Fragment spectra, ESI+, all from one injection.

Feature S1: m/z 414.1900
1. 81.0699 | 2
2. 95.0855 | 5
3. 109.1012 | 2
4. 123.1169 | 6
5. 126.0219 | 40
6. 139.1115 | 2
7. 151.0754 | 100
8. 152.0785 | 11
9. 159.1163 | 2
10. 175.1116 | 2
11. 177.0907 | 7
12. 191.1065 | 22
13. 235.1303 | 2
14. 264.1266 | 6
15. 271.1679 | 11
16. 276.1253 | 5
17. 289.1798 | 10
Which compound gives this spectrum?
Low-mass fragments fit 123.1169 C9H15+, 95.0855 C7H11+. Retention time: 3.4 min.

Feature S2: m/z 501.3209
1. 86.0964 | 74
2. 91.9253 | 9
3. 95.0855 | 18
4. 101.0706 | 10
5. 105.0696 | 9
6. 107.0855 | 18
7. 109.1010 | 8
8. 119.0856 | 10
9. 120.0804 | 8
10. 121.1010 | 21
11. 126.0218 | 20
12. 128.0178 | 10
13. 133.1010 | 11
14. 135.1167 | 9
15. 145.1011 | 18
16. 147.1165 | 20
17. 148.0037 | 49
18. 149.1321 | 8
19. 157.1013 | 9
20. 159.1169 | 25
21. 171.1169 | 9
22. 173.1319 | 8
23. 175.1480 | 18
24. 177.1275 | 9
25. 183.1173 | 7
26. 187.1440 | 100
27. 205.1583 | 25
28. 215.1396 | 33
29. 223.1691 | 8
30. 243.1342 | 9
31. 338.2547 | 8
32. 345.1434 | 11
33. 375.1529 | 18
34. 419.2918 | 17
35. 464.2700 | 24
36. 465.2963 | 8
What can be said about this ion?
Low-mass fragments fit 171.1169 C13H15+, 159.1169 C12H15+, 157.1013 C12H13+, 149.1321 C11H17+, 147.1165 C11H15+, 145.1011 C11H13+, 135.1167 C10H15+, 133.1010 C10H13+, 121.1010 C9H13+, 120.0804 C8H10N+, 119.0856 C9H11+, 109.1010 C8H13+, 107.0855 C8H11+, 105.0696 C8H9+, 101.0706 C4H9N2O+, 95.0855 C7H11+, 86.0964 C5H12N+. Often a marker: 86.0964 (leucine or isoleucine immonium); isomers are possible. Retention time: 3.3 min.

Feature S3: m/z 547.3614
1. 60.0450 | 2
2. 76.9093 | 2
3. 78.9797 | 2
4. 81.0702 | 2 <C6H9+>
5. 95.0855 | 3 <C7H11+>
6. 109.1013 | 2 <C8H13+>
7. 140.0682 | 4
8. 149.1332 | 2 <C11H17+>
9. 189.1293 | 2
10. 203.1445 | 2 <C14H19O+>
11. 361.2374 | 3 <C22H33O4+>
12. 471.2927 | 2
13. 547.3611 | 100 <C32H51O7+ (precursor)>
Identity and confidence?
Best ion formula, uncertain: C32H51O7+. A better scan would help confirm this. Retention time: 3.5 min.

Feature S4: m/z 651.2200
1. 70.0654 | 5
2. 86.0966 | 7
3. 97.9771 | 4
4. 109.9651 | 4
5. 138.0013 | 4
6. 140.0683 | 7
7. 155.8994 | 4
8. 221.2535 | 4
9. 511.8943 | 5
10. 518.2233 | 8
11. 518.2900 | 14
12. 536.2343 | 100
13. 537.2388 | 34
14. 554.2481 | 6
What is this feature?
Low-mass fragments fit 86.0966 C5H12N+, 70.0654 C4H8N+. Retention time: 3.4 min.

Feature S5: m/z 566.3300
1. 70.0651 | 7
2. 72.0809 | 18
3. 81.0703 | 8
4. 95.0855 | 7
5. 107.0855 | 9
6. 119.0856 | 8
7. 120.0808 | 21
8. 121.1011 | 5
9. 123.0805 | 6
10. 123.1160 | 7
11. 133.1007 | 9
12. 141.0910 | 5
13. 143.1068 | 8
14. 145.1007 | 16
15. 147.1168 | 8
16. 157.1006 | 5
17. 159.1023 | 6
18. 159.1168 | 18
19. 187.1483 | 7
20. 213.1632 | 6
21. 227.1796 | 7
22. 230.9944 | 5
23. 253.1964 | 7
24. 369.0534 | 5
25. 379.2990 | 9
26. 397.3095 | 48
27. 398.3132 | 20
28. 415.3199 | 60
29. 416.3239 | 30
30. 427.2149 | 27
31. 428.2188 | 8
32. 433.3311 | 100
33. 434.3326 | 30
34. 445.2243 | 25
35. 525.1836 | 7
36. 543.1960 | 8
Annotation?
Low-mass fragments fit 159.1168 C12H15+, 159.1023 C8H15O3+, 157.1006 C12H13+, 147.1168 C11H15+, 145.1007 C11H13+, 133.1007 C10H13+, 121.1011 C9H13+, 120.0808 C8H10N+, 119.0856 C9H11+, 107.0855 C8H11+, 95.0855 C7H11+, 81.0703 C6H9+, 72.0809 C4H10N+, 70.0651 C4H8N+. Often a marker: 120.0808 (phenylalanine immonium); isomers are possible. Retention time: 3.5 min.

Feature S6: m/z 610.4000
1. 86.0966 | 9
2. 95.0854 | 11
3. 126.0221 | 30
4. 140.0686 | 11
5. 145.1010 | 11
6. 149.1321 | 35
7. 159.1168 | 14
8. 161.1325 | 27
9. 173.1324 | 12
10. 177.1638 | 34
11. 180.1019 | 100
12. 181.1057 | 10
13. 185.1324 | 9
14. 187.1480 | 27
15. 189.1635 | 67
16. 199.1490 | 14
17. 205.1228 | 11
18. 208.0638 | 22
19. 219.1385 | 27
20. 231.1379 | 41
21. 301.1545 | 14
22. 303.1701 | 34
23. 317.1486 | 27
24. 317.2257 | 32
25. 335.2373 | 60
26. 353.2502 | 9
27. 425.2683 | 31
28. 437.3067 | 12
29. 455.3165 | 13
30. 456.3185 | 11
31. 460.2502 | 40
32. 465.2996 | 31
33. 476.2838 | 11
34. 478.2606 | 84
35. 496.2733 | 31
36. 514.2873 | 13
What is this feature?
Low-mass fragments fit 173.1324 C13H17+, 161.1325 C12H17+, 159.1168 C12H15+, 149.1321 C11H17+, 145.1010 C11H13+, 95.0854 C7H11+, 86.0966 C5H12N+. Retention time: 3.4 min.

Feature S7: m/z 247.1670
1. 61.0111 | 5
2. 69.0702 | 6 <C5H9+>
3. 81.0701 | 4 <C6H9+>
4. 83.0854 | 2
5. 95.0854 | 5 <C7H11+>
6. 97.0648 | 5
7. 107.0856 | 6 <C8H11+>
8. 124.0870 | 100 <C6H10N3+>
9. 125.0904 | 6
10. 135.1169 | 17
11. 153.1274 | 26
12. 171.1379 | 6
13. 231.1416 | 30
Identity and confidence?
Best ion formula, uncertain: C12H19N6+. A better scan would help confirm this. Retention time: 3.5 min.

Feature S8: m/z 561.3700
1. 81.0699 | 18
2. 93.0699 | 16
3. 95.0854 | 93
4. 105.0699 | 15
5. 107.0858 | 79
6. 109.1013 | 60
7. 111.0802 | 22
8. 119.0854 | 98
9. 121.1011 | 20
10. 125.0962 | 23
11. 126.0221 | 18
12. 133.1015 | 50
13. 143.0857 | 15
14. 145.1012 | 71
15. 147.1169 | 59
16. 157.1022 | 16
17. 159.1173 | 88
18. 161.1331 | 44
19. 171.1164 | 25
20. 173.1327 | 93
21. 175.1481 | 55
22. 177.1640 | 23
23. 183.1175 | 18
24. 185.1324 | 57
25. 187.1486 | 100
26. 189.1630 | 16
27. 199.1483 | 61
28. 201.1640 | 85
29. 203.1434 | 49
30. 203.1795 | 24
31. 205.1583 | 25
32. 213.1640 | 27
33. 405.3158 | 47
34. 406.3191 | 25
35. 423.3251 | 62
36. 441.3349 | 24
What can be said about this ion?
Low-mass fragments fit 173.1327 C13H17+, 171.1164 C13H15+, 161.1331 C12H17+, 159.1173 C12H15+, 157.1022 C12H13+, 147.1169 C11H15+, 145.1012 C11H13+, 143.0857 C11H11+, 133.1015 C10H13+, 121.1011 C9H13+, 119.0854 C9H11+, 109.1013 C8H13+, 107.0858 C8H11+, 105.0699 C8H9+, 95.0854 C7H11+, 93.0699 C7H9+, 81.0699 C6H9+. Retention time: 3.4 min.

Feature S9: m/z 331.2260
1. 67.0546 | 11 <C5H7+>
2. 81.0701 | 40 <C6H9+>
3. 83.0856 | 23 <C6H11+>
4. 93.0699 | 15 <C7H9+>
5. 95.0854 | 16 <C7H11+>
6. 105.0698 | 18 <C8H9+>
7. 107.0855 | 17 <C8H11+>
8. 109.1012 | 25 <C8H13+>
9. 119.0853 | 10 <C9H11+>
10. 121.1010 | 15 <C9H13+>
11. 131.0854 | 10 <C10H11+>
12. 133.1014 | 16 <C10H13+>
13. 135.1166 | 28 <C10H15+>
14. 144.1382 | 100
15. 145.1012 | 9 <C11H13+>
16. 145.1418 | 12
17. 147.1168 | 28 <C11H15+>
18. 149.1326 | 23 <C11H17+>
19. 151.0751 | 22 <C9H11O2+>
20. 157.1012 | 10 <C12H13+>
21. 159.1168 | 19 <C12H15+>
22. 161.1324 | 64 <C12H17+>
23. 173.1326 | 9 <C13H17+>
24. 175.1476 | 21 <C13H19+>
25. 177.0909 | 12 <C11H13O2+>
26. 185.1323 | 11 <C14H17+>
27. 195.1018 | 18 <C11H15O3+>
28. 203.1063 | 13 <C13H15O2+>
29. 217.1234 | 9 <C14H17O2+>
30. 231.1378 | 25 <C15H19O2+>
31. 253.1952 | 16 <C19H25+ (loss of C2H6O3)>
32. 267.2111 | 23 <C20H27+ (loss of CH2O2 + H2O)>
33. 295.2010 | 18
34. 313.2151 | 66 <C21H29O2+ (loss of H2O)>
35. 314.2184 | 21
36. 331.2263 | 71 <C21H31O3+ (precursor)>
Best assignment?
C21H31O3+; most likely C21H30O3 as [M+H]+. No structure assigned. Retention time: 3.6 min.

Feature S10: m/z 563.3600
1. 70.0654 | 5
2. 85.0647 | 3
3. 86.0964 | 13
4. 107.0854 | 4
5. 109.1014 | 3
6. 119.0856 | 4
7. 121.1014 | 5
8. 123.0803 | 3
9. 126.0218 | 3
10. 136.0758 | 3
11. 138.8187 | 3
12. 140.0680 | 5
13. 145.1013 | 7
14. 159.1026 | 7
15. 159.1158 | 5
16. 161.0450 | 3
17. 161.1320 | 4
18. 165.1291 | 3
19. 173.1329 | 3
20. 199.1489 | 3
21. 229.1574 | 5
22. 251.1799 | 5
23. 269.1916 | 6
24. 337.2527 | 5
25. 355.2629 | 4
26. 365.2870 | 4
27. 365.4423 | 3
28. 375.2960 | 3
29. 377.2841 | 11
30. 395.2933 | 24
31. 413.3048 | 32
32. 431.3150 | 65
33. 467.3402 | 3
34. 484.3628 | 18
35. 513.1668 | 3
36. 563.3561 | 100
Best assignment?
Low-mass fragments fit 161.1320 C12H17+, 145.1013 C11H13+, 121.1014 C9H13+, 119.0856 C9H11+, 107.0854 C8H11+, 86.0964 C5H12N+, 70.0654 C4H8N+. Often a marker: 86.0964 (leucine or isoleucine immonium); isomers are possible. Retention time: 3.3 min.

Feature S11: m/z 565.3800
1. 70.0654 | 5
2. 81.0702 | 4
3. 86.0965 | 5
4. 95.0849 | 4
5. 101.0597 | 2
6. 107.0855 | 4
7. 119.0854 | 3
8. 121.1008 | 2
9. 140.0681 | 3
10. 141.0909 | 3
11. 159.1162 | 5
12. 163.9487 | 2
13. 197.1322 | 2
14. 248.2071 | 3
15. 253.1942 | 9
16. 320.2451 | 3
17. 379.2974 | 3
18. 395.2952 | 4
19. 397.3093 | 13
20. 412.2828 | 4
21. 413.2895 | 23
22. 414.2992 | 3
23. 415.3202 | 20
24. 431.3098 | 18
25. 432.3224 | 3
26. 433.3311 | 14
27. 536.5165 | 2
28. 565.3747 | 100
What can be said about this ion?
Low-mass fragments fit 159.1162 C12H15+, 121.1008 C9H13+, 119.0854 C9H11+, 107.0855 C8H11+, 95.0849 C7H11+, 86.0965 C5H12N+, 81.0702 C6H9+, 70.0654 C4H8N+. Often a marker: 86.0965 (leucine or isoleucine immonium), 70.0654 (proline immonium); isomers are possible. Retention time: 3.4 min.

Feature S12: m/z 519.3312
1. 81.0699 | 12 <C6H9+>
2. 95.0857 | 33 <C7H11+>
3. 105.0702 | 11 <C8H9+>
4. 107.0856 | 23 <C8H11+>
5. 109.1014 | 28 <C8H13+>
6. 119.0858 | 32 <C9H11+>
7. 121.1010 | 24 <C9H13+>
8. 123.0808 | 10 <C8H11O+>
9. 126.0215 | 11
10. 131.0856 | 11 <C10H11+>
11. 133.1010 | 12 <C10H13+>
12. 145.1012 | 27 <C11H13+>
13. 147.1166 | 50 <C11H15+>
14. 148.0039 | 100
15. 149.1324 | 22 <C11H17+>
16. 157.1015 | 11 <C12H13+>
17. 159.1175 | 28 <C12H15+>
18. 161.1323 | 10 <C12H17+>
19. 171.1171 | 26 <C13H15+>
20. 173.1323 | 28 <C13H17+>
21. 175.1482 | 29 <C13H19+>
22. 177.1272 | 13 <C12H17O+>
23. 177.1631 | 20 <C13H21+>
24. 185.1328 | 23 <C14H17+>
25. 187.1478 | 34 <C14H19+>
26. 191.1432 | 24 <C13H19O+>
27. 203.1431 | 13 <C14H19O+>
28. 205.1588 | 33 <C14H21O+>
29. 213.1638 | 13 <C16H21+>
30. 215.1435 | 12 <C15H19O+>
31. 217.1588 | 13 <C15H21O+>
32. 395.2539 | 19
33. 437.3051 | 31 <C29H41O3+ (loss of CH6O4)>
34. 455.3148 | 45 <C29H43O4+ (loss of CH2O2 + H2O)>
35. 484.2488 | 22
36. 502.2577 | 11
Identity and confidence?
Best ion formula, uncertain: C30H47O7+. Retention time: 3.3 min.

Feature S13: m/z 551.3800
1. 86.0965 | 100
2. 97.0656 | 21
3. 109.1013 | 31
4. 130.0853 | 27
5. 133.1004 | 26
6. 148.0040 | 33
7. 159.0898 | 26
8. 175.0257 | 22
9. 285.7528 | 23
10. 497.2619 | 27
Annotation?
Low-mass fragments fit 109.1013 C8H13+, 97.0656 C6H9O+, 86.0965 C5H12N+. Often a marker: 86.0965 (leucine or isoleucine immonium); isomers are possible. Retention time: 3.6 min.

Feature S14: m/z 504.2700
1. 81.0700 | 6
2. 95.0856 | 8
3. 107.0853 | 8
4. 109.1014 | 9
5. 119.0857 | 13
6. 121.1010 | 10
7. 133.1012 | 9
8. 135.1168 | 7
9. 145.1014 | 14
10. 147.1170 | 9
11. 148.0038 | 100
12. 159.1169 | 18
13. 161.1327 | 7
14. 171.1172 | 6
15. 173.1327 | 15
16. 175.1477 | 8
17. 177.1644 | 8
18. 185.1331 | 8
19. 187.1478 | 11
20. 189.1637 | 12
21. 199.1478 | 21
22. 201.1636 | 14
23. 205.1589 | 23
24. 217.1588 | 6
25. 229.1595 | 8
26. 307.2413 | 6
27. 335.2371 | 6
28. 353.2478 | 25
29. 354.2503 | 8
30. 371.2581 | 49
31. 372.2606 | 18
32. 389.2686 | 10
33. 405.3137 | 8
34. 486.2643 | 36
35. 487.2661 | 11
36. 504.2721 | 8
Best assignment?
Low-mass fragments fit 173.1327 C13H17+, 171.1172 C13H15+, 161.1327 C12H17+, 159.1169 C12H15+, 147.1170 C11H15+, 145.1014 C11H13+, 135.1168 C10H15+, 133.1012 C10H13+, 121.1010 C9H13+, 119.0857 C9H11+, 109.1014 C8H13+, 107.0853 C8H11+, 95.0856 C7H11+, 81.0700 C6H9+. Retention time: 3.5 min.

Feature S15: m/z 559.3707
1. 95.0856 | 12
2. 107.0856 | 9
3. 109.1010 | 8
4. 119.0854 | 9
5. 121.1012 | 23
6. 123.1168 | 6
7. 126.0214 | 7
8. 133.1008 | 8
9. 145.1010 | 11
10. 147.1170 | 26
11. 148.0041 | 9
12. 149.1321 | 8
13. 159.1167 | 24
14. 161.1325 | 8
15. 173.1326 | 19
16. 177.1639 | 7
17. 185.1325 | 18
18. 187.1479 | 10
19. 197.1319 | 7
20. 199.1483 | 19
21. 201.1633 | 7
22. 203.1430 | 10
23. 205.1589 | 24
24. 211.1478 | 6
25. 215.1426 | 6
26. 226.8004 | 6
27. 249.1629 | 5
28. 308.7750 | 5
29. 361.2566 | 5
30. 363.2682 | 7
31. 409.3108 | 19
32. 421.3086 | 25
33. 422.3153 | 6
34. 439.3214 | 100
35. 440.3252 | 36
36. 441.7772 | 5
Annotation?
Low-mass fragments fit 173.1326 C13H17+, 161.1325 C12H17+, 159.1167 C12H15+, 149.1321 C11H17+, 147.1170 C11H15+, 145.1010 C11H13+, 133.1008 C10H13+, 123.1168 C9H15+, 121.1012 C9H13+, 119.0854 C9H11+, 109.1010 C8H13+, 107.0856 C8H11+, 95.0856 C7H11+. Retention time: 3.5 min.

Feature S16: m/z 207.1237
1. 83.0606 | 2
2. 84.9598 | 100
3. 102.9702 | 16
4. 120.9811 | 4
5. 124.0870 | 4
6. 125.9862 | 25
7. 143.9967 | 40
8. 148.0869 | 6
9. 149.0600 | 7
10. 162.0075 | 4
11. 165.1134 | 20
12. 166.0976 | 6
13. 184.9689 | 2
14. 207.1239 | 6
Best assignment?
Best ion formula, uncertain: C10H15N4O+. This spectrum alone may not be enough to confirm it. Some main peaks are unassigned, so the spectrum may be mixed. Retention time: 3.5 min.

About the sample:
Sample origin: Mus musculus
Acquired on: Q Exactive
Preparation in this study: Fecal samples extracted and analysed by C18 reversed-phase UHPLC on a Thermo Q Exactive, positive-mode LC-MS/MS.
This injection: treatment: sleep disruption; material: feces; latitude and longitude as deposited: 42.06 N, 87.67 W; strain: C57BL/6N; medium: high-fat diet; time: before sleep disruption; method: C18 RP UHPLC, Q Exactive, positive mode
Study: ONR MouseStudy
Accession: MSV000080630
